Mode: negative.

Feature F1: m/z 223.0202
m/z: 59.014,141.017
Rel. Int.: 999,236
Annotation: Probably not a sample metabolite as such: salt cluster ion, C6H9O6Na2-. Estimated probability 0.97. RT = 543 s Energy setting: 77.

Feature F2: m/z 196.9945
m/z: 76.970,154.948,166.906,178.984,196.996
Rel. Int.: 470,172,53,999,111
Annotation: Likely inorganic or metal-containing ion. A better scan would help confirm this. Estimated probability 0.78. RT = 544 s Energy setting: 77.

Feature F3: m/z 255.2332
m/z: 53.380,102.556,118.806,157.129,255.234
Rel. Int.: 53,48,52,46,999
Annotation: Ion formula probably C16H31O2-. A better scan would help confirm this. RT = 544 s Energy setting: 77.

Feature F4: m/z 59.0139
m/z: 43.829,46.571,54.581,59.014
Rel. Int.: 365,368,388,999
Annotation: Ion formula C2H3O2-; adduct and structure open. A better scan would help confirm this. Much of the strong signal is not assigned to this ion. RT = 544 s Energy setting: 77.

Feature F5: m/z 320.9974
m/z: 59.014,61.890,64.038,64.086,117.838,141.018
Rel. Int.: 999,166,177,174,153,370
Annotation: Probably not a sample metabolite as such: salt cluster ion, C8H12O8Na2K-. A better scan would help confirm this. Estimated probability 0.95. RT = 544 s Energy setting: 77.

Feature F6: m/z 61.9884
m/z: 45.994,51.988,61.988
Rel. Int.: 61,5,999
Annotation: Ion formula NO3-; adduct and structure open. May be an in-source fragment. RT = 545 s Energy setting: 77.

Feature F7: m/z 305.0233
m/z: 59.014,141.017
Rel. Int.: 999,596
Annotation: Probably not a sample metabolite as such: salt cluster ion, C8H12O8Na3-. Estimated probability 0.97. RT = 545 s Energy setting: 77.

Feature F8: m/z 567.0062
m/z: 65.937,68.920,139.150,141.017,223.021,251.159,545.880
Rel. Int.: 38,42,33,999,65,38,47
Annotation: Probably not a sample metabolite as such: salt cluster ion, C12H21O16PNa5-. A better scan would help confirm this. Estimated probability 0.74. RT = 545 s Energy setting: 77.

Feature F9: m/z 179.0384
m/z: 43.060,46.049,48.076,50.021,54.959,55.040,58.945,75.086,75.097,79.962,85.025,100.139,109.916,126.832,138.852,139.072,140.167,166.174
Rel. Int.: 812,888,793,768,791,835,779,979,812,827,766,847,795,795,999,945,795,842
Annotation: Ion formula probably C6H11O4S-. A better scan would help confirm this. Much of the strong signal is not assigned to this ion. RT = 546 s Energy setting: 77.

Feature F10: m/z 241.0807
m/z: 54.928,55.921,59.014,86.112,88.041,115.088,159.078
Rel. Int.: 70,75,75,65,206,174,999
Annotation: No formula scored well. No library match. RT = 546 s Energy setting: 77.

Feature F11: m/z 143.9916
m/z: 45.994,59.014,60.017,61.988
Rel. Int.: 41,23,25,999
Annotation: Probably not a sample metabolite as such: salt cluster ion, C2H3NO5Na-. Estimated probability 0.97. RT = 546 s Energy setting: 77.

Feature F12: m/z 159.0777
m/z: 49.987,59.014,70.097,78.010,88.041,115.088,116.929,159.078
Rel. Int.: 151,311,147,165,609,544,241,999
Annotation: Tentatively alanyl-L-alanine, CC(N)C(=O)NC(C)C(=O)O or a related isomer (C6H12N2O3, [M-H]-). Estimated probability 0.53. RT = 546 s Energy setting: 77.
Assigned peaks: m/z 159.078 C6H11N2O3- precursor; m/z 115.088 C5H11N2O- (loss of CO2); m/z 88.041 C3H6NO2- (loss of C3H5NO); m/z 59.014 C2H3O2-
Possible structures for C6H12N2O3 [M-H]- (probability): alanyl-L-alanine, CC(N)C(=O)NC(C)C(=O)O: 47%; something else: 53%

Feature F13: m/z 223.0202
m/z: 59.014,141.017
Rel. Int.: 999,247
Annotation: Probably not a sample metabolite as such: salt cluster ion, C6H9O6Na2-. Estimated probability 0.97. RT = 547 s Energy setting: 77.

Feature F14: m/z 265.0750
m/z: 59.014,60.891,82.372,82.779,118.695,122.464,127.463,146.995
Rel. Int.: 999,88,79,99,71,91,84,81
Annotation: Ion formula C10H17O6S-; adduct and structure open. A better scan would help confirm this. Estimated probability 0.91. RT = 547 s Energy setting: 77.
Assigned peaks: m/z 59.014 C2H3O2-

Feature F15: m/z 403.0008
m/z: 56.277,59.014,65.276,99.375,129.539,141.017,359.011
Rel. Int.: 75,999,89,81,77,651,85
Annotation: Probably not a sample metabolite as such: salt cluster ion, C10H15O10Na3K-. A better scan would help confirm this. Estimated probability 0.95. RT = 547 s Energy setting: 77.

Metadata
Species: Escherichia coli
Instrument: Thermo Orbitrap Exploris 240
Run details: treatment: untreated growth control; time: 0 h; strain: clinical isolate; material: bacterial cell pellet
Title: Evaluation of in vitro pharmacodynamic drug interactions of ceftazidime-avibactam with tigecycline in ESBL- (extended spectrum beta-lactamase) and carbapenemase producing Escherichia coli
